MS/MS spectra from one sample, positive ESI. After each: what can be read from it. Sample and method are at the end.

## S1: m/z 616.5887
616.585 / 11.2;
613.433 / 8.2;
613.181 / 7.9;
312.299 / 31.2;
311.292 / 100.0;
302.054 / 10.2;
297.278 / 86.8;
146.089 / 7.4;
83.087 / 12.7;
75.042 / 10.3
Ranked ion formulas (unconfirmed): C37H78NO5+ (score 0.65, explains 63%). If right, neutral C37H74O5, [M+NH4]+. Under C37H78NO5+: fragments: 311.292 C20H39O2+, 297.278 C19H37O2+, 83.087 C6H11+. Elutes at 335 s.

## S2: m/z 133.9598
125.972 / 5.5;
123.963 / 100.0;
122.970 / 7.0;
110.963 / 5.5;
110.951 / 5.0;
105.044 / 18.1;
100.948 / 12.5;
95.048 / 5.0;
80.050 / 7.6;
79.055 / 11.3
Reads as inorganic or metal-containing ion. Estimated probability 0.80. Elutes at 344 s.

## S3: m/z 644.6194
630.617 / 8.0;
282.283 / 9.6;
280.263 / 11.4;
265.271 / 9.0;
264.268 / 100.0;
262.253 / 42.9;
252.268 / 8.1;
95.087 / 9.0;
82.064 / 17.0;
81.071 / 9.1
Ranked ion formulas (unconfirmed): C39H82NO5+ (score 0.78, explains 68%). Under C39H82NO5+: peaks explained: 280.263 C18H34NO+, 264.268 C18H34N+, 262.253 C18H32N+, 252.268 C17H34N+, 95.087 C7H11+, 81.071 C6H9+. Elutes at 331 s.

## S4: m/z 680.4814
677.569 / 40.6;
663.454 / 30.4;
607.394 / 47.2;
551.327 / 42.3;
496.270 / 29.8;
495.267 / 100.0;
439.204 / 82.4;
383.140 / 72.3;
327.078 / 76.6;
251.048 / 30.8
Likely Tris(2,4-di-tert-butylphenyl)phosphate, CC(C)(C)c1ccc(OP(=O)(Oc2ccc(C(C)(C)C)cc2C(C)(C)C)Oc2ccc(C(C)(C)C)cc2C(C)(C)C)c(C(C)(C)C)c1 or a close isomer (C42H63O4P, [M+NH4]+). Class: Organic phosphoric acids and derivatives. Estimated probability 0.70. Elutes at 304 s.
Chance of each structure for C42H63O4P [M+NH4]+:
Tris(2,4-di-tert-butylphenyl)phosphate, CC(C)(C)c1ccc(OP(=O)(Oc2ccc(C(C)(C)C)cc2C(C)(C)C)Oc2ccc(C(C)(C)C)cc2C(C)(C)C)c(C(C)(C)C)c1, p=35%
other, p=65%
Peak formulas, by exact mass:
663.454 = C42H64O4P+ (loss of NH3)
607.394 = C38H56O4P+ (loss of C4H11N)
551.327 = C34H48O4P+ (loss of C8H19N)
495.267 = C30H40O4P+ (loss of C12H27N)
439.204 = C26H32O4P+
383.140 = C22H24O4P+

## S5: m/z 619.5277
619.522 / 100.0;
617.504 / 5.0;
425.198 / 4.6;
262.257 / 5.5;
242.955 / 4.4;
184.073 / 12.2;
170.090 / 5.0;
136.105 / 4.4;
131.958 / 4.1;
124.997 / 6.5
Unknown. Elutes at 296 s.

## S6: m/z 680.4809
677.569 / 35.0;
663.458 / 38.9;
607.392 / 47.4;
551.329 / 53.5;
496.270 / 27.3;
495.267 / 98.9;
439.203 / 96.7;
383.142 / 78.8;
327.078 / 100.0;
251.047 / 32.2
Likely Tris(2,4-di-tert-butylphenyl)phosphate, CC(C)(C)c1ccc(OP(=O)(Oc2ccc(C(C)(C)C)cc2C(C)(C)C)Oc2ccc(C(C)(C)C)cc2C(C)(C)C)c(C(C)(C)C)c1 or a close isomer (C42H63O4P, [M+NH4]+). Class: Organic phosphoric acids and derivatives. Estimated probability 0.71. Elutes at 307 s.
Chance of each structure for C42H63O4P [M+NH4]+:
Tris(2,4-di-tert-butylphenyl)phosphate, CC(C)(C)c1ccc(OP(=O)(Oc2ccc(C(C)(C)C)cc2C(C)(C)C)Oc2ccc(C(C)(C)C)cc2C(C)(C)C)c(C(C)(C)C)c1, p=35%
other, p=65%
Peak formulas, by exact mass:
663.458 = C42H64O4P+ (loss of NH3)
607.392 = C38H56O4P+ (loss of C4H11N)
551.329 = C34H48O4P+ (loss of C8H19N)
495.267 = C30H40O4P+ (loss of C12H27N)
439.203 = C26H32O4P+
383.142 = C22H24O4P+

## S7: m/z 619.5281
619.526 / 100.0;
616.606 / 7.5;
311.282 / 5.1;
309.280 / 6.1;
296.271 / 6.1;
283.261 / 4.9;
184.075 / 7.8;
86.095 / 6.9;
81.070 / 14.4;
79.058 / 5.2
No annotation. Elutes at 294 s.

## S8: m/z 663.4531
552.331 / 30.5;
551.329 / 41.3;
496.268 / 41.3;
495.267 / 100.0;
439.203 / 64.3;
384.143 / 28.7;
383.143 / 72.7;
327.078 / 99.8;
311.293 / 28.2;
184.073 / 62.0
Unknown. Elutes at 290 s.

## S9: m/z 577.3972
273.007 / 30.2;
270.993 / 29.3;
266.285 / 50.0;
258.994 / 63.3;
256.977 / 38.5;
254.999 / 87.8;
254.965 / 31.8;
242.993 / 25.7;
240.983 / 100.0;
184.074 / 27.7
No confident match or formula. Elutes at 298 s.

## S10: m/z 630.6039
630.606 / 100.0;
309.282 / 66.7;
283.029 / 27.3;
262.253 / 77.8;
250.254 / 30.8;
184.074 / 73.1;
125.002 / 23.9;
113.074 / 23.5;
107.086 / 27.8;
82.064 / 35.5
Not annotated. Elutes at 310 s.

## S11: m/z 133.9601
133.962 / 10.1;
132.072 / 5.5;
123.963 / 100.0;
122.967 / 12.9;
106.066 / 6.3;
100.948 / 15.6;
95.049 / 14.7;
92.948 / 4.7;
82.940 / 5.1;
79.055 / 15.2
Reads as inorganic or metal-containing ion. Estimated probability 0.80. Elutes at 342 s.

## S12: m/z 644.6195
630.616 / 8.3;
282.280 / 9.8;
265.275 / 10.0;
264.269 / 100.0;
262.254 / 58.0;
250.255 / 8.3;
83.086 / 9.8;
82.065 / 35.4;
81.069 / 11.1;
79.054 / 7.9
Ranked ion formulas (unconfirmed): C39H82NO5+ (score 0.76, explains 85%). Under C39H82NO5+: peaks explained: 282.280 C18H36NO+, 264.269 C18H34N+, 262.254 C18H32N+, 250.255 C17H32N+, 83.086 C6H11+, 81.069 C6H9+, 79.054 C6H7+. Elutes at 331 s.

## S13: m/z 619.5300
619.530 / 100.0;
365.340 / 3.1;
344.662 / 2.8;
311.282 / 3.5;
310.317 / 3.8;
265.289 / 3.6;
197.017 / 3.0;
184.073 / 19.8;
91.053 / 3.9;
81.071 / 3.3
Not annotated. Elutes at 295 s.

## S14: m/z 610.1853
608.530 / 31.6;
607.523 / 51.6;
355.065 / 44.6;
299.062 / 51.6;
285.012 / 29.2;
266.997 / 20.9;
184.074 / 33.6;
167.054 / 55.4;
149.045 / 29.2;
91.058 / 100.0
Reads as siloxane background ion. A better scan would help confirm this. Estimated probability 0.93. Elutes at 335 s.

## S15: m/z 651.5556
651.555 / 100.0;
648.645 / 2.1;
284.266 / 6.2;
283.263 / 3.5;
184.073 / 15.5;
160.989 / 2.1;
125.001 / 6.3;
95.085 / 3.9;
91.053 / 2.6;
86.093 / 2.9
Unassigned. Elutes at 288 s.

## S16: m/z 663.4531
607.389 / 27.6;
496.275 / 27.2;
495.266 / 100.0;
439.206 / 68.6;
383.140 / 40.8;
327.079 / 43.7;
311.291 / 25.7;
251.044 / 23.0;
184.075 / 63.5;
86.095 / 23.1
Precursor loses C4H8 to 607.389. Elutes at 291 s.

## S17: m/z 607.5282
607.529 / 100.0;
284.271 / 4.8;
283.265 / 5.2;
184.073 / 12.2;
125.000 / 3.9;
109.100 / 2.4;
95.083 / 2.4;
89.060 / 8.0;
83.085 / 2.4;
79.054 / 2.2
Unknown. Elutes at 307 s.

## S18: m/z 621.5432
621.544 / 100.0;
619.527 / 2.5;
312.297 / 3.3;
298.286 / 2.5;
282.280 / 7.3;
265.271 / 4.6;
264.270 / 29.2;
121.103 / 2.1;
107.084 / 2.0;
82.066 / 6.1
Unknown. Elutes at 331 s.

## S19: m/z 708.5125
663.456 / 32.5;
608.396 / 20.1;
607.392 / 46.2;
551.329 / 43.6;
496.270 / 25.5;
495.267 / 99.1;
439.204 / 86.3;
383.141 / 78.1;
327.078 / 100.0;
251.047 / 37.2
Precursor loses C2H7N to 663.456. Elutes at 303 s.

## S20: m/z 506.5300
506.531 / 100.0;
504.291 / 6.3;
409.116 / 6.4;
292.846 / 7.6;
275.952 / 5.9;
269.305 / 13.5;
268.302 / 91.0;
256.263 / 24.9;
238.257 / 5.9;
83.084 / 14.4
C34H68NO+; most likely C34H67NO as [M+H]+. No structure assigned. Class: Fatty Acyls. Estimated probability 0.82. Elutes at 294 s.
Chance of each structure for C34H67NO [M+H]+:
N-[(Z)-octadec-9-enyl]hexadecanamide, CCCCCCCCC=CCCCCCCCCNC(=O)CCCCCCCCCCCCCCC, p=43%
other, p=57%
Peak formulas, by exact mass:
506.531 = C34H68NO+ precursor
268.302 = C18H38N+
256.263 = C16H34NO+

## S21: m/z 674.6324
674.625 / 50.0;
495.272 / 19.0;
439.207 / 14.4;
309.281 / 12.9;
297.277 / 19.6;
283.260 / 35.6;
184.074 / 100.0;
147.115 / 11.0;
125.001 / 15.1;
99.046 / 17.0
Ranked ion formulas (unconfirmed): C40H84NO6+ (score 0.28, explains 63%). Elutes at 290 s.

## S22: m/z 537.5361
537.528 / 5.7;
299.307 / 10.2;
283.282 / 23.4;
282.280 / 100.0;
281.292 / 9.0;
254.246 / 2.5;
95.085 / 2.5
Tentatively N-[2-(hexadecanoylamino)ethyl]hexadecanamide, CCCCCCCCCCCCCCCC(=O)NCCNC(=O)CCCCCCCCCCCCCCC or a related isomer (C34H68N2O2, [M+H]+). Class: Fatty Acyls. Estimated probability 0.67. Elutes at 334 s.
Chance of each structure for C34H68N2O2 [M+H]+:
N-[2-(hexadecanoylamino)ethyl]hexadecanamide, CCCCCCCCCCCCCCCC(=O)NCCNC(=O)CCCCCCCCCCCCCCC, p=67%
other, p=33%
Peak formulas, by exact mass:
537.528 = C34H69N2O2+ precursor
299.307 = C18H39N2O+
282.280 = C18H36NO+
281.292 = C18H37N2+

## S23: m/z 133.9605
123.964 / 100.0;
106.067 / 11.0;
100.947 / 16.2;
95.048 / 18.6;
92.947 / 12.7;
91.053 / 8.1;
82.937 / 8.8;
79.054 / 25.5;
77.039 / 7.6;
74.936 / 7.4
Reads as inorganic or metal-containing ion. Estimated probability 0.80. Elutes at 299 s.

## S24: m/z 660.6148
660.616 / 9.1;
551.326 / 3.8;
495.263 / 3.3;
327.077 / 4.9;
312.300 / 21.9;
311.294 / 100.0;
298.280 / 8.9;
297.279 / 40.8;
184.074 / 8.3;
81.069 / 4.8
Ranked ion formulas (unconfirmed): C39H82NO6+ (score 0.59, explains 72%). If right, neutral C39H78O6, [M+NH4]+. Under C39H82NO6+: fragment formulas: 311.294 C20H39O2+, 297.279 C19H37O2+, 81.069 C6H9+. Elutes at 320 s.

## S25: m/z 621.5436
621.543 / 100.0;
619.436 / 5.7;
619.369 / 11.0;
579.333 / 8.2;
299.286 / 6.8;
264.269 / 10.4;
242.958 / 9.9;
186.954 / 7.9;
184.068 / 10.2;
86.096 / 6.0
Unknown. Elutes at 336 s.

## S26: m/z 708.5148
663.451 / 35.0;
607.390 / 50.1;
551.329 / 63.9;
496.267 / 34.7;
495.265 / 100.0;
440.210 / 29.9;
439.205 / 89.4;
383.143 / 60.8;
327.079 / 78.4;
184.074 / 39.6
Precursor loses C2H7N to 663.451. Elutes at 287 s.

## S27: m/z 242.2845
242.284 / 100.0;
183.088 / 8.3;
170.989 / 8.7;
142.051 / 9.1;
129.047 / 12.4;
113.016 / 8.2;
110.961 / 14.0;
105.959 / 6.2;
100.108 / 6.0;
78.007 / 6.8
Tentative composition C16H36N+. Elutes at 344 s.

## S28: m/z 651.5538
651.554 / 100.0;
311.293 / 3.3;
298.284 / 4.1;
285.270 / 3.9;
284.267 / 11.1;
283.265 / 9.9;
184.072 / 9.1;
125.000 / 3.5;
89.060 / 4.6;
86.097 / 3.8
No confident match or formula. Elutes at 290 s.

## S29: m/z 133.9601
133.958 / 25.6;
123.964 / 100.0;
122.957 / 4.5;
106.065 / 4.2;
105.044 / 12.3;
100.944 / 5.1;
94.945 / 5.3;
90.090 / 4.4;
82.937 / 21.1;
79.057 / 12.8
Reads as inorganic or metal-containing ion. Estimated probability 0.80. Elutes at 302 s.

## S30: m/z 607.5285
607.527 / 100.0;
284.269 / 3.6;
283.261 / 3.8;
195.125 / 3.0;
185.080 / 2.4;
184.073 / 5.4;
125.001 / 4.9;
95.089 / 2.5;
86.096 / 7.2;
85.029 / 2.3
Unassigned. Elutes at 308 s.

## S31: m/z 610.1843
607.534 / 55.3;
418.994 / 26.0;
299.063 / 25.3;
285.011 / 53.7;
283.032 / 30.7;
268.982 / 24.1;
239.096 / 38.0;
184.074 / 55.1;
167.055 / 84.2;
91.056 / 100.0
Unknown. Elutes at 334 s.

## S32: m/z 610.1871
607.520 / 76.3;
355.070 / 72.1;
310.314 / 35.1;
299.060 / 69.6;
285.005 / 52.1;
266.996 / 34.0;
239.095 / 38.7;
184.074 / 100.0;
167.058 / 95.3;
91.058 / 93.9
Reads as siloxane background ion. A better scan would help confirm this. Estimated probability 0.93. Elutes at 338 s.

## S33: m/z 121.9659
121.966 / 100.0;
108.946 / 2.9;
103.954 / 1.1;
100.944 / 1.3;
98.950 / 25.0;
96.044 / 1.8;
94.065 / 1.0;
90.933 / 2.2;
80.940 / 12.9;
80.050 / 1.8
Reads as inorganic or metal-containing ion. Estimated probability 0.80. Elutes at 320 s.

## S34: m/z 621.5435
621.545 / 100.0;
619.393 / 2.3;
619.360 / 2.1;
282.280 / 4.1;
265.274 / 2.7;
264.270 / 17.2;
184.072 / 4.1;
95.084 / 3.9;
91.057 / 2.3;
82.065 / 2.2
Unassigned. Elutes at 333 s.

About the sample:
Instrument: maXis
Study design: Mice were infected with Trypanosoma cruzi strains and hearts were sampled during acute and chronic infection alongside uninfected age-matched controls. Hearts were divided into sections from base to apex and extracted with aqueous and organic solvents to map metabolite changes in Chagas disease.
Run type: blank
Title: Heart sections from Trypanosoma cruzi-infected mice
